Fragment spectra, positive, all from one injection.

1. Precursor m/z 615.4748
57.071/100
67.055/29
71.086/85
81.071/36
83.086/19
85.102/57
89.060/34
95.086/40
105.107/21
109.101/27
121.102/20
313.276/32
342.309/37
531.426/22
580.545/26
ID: Small ions: 121.102 C9H13+, 109.101 C8H13+, 95.086 C7H11+, 89.060 C4H9O2+, 85.102 C6H13+, 83.086 C6H11+, 81.071 C6H9+, 71.086 C5H11+. No confident formula. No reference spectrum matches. RT = 1390 s

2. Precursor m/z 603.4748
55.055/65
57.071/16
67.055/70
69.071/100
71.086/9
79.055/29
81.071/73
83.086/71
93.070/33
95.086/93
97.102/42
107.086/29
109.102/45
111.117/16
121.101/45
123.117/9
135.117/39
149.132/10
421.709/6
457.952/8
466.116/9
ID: Ranked ion formulas (unconfirmed): C34H68O6P+ (score 0.52, explains 70%). The first would be C34H67O6P as [M+H]+. Under C34H68O6P+: fragment formulas: 135.117 C10H15+, 123.117 C9H15+, 121.101 C9H13+, 111.117 C8H15+, 109.102 C8H13+, 107.086 C8H11+, 97.102 C7H13+, 95.086 C7H11+, 93.070 C7H9+, 83.086 C6H11+, 81.071 C6H9+, 79.055 C6H7+, 71.086 C5H11+, 69.071 C5H9+, 67.055 C5H7+, 57.071 C4H9+, 55.055 C4H7+. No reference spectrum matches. RT = 1395 s

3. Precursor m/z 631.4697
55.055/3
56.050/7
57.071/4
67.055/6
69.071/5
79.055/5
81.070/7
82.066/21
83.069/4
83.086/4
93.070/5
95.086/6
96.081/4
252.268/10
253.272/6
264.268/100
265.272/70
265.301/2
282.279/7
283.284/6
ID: Small ions: 95.086 C7H11+, 82.066 C5H8N+, 81.070 C6H9+, 79.055 C6H7+. No confident formula. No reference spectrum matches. RT = 1395 s

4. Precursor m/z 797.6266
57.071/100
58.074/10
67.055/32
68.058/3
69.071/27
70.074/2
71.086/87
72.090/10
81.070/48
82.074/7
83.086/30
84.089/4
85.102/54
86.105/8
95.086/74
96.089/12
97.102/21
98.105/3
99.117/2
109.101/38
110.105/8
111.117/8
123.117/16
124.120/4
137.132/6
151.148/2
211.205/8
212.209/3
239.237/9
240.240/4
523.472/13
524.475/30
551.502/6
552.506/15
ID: Small ions: 123.117 C9H15+, 111.117 C8H15+, 109.101 C8H13+, 97.102 C7H13+, 95.086 C7H11+, 85.102 C6H13+, 83.086 C6H11+, 81.070 C6H9+, 71.086 C5H11+, 69.071 C5H9+, 67.055 C5H7+. No confident formula. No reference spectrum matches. RT = 1401 s

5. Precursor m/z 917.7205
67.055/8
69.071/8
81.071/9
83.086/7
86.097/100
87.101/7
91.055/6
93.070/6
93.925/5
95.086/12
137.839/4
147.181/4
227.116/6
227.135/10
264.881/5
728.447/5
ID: Small ions: 95.086 C7H11+, 93.070 C7H9+, 91.055 C7H7+, 86.097 C5H12N+, 83.086 C6H11+, 81.071 C6H9+. No confident formula. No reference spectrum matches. RT = 1407 s

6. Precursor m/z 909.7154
67.055/43 C5H7+
69.071/40 C5H9+
71.086/13 C5H11+
79.055/25 C6H7+
81.071/50 C6H9+
83.086/25 C6H11+
85.102/10 C6H13+
91.054/7 C7H7+
93.070/25 C7H9+
95.049/6 C6H7O+
95.086/49 C7H11+
97.102/20 C7H13+
105.070/9 C8H9+
107.086/11 C8H11+
109.102/23 C8H13+
121.101/21 C9H13+
123.117/11 C9H15+
133.101/8 C10H13+
135.117/13 C10H15+
147.117/5 C11H15+
149.133/9 C11H17+
227.113/6 C8H19O7+
247.130/39
317.209/8 C18H30NaO3+
335.218/22
539.372/15 C32H52NaO5+
565.388/9 C34H54NaO5+
567.403/24 C34H56NaO5+
575.502/14
597.482/10
627.459/14
653.475/7
655.484/12
821.623/100
891.697/5
909.722/14 C55H98NaO8+ (precursor)
ID: Best ion formula, uncertain: C55H98NaO8+. RT = 1411 s

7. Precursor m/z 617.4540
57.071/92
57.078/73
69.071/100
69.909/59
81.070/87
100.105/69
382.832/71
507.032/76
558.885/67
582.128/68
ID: Best ion formula, uncertain: C34H66O7P+. This scan alone may not settle the call. Much of the strong signal is not assigned to this ion. RT = 1412 s

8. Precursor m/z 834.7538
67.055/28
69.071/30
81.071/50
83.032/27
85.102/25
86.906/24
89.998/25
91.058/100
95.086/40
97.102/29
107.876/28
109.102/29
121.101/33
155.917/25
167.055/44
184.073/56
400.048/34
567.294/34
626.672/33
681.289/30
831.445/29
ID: Small ions: 97.102 C7H13+, 95.086 C7H11+, 85.102 C6H13+. No confident formula. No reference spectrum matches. RT = 1425 s

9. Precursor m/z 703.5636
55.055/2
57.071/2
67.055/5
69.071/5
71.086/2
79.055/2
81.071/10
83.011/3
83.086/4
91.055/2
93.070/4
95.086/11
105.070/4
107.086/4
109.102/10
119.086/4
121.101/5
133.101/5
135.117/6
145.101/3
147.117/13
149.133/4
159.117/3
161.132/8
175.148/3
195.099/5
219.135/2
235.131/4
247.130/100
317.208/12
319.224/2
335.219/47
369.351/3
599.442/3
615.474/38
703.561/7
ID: Best ion formula, uncertain: C45H76NaO4+. RT = 1430 s

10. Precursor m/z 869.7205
67.055/68 C5H7+
69.071/53 C5H9+
71.086/35 C5H11+
79.055/58 C6H7+
81.034/27 C5H5O+
81.070/100 C6H9+
83.050/9 C5H7O+
83.086/50 C6H11+
85.102/12 C6H13+
91.055/33 C7H7+
93.070/72 C7H9+
95.050/22 C6H7O+
95.086/73 C7H11+
97.101/25 C7H13+
99.081/25 C6H11O+
105.070/25 C8H9+
107.086/51 C8H11+
109.065/7 C7H9O+
109.101/43 C8H13+
119.086/18 C9H11+
121.101/43 C9H13+
123.117/11 C9H15+
133.101/21 C10H13+
135.080/7 C9H11O+
135.117/45 C10H15+
137.097/7 C9H13O+
147.117/19 C11H15+
149.133/21 C11H17+
151.112/46 C10H15O+
161.133/24 C12H17+
165.127/9
179.143/60 C12H19O+
189.127/7 C13H17O+
275.201/9 C18H27O2+
277.217/39 C18H29O2+
575.503/11 C35H68NaO4+
ID: Best ion formula, uncertain: C53H98NaO7+. This spectrum alone may not be enough to confirm it. RT = 1432 s

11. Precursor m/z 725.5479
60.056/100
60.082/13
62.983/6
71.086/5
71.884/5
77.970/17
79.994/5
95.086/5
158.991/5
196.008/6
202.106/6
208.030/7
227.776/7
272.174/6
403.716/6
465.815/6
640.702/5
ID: Small ions: 95.086 C7H11+, 71.086 C5H11+. No confident formula. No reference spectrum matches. RT = 1435 s

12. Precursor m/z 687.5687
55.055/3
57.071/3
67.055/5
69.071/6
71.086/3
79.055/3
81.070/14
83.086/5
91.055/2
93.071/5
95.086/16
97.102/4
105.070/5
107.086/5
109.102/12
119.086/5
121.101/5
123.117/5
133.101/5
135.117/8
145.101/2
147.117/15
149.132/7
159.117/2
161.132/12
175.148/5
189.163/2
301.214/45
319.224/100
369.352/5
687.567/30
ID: Best ion formula, uncertain: C45H76NaO3+. RT = 1438 s

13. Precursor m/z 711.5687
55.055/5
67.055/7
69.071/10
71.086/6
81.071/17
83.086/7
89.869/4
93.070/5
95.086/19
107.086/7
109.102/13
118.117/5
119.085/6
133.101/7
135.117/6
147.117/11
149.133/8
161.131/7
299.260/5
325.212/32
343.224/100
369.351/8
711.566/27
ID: Best ion formula, uncertain: C47H76NaO3+. RT = 1439 s

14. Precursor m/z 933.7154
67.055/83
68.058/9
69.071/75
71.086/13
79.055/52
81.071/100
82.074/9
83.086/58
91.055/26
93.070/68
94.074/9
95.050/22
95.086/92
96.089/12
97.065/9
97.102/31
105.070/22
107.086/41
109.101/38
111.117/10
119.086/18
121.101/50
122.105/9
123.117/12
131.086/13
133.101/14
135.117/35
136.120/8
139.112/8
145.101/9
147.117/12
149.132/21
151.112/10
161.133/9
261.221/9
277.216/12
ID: Small ions: 123.117 C9H15+, 121.101 C9H13+, 119.086 C9H11+, 111.117 C8H15+, 109.101 C8H13+, 107.086 C8H11+, 105.070 C8H9+, 97.102 C7H13+, 97.065 C6H9O+, 95.086 C7H11+, 95.050 C6H7O+, 93.070 C7H9+, 91.055 C7H7+, 83.086 C6H11+, 81.071 C6H9+, 79.055 C6H7+, 69.071 C5H9+. No confident formula. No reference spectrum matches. RT = 1450 s

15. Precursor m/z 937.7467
67.055/35 C5H7+
69.071/29 C5H9+
71.086/6 C5H11+
79.055/18 C6H7+
81.070/40 C6H9+
83.086/28 C6H11+
85.102/5 C6H13+
91.055/10 C7H7+
93.070/17 C7H9+
95.050/5 C6H7O+
95.086/41 C7H11+
97.102/16 C7H13+
105.070/7 C8H9+
107.086/13 C8H11+
109.101/19 C8H13+
111.117/5 C8H15+
119.086/6 C9H11+
121.101/17 C9H13+
123.117/5 C9H15+
135.117/12 C10H15+
149.132/6 C11H17+
181.047/7
247.130/39
317.208/9
335.219/23
403.281/5
475.300/8
487.376/12 C29H52NaO4+
531.366/5
567.401/41
603.533/10 C37H72NaO4+
625.518/11 C39H70NaO4+
637.478/10
655.490/22
849.656/100
937.745/13 C57H102NaO8+ (precursor)
ID: Best ion formula, uncertain: C57H102NaO8+. RT = 1451 s

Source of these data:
Source: Homo sapiens
Instrument: Q Exactive Plus
Material: blood plasma
Extract: MTBE/methanol
Project: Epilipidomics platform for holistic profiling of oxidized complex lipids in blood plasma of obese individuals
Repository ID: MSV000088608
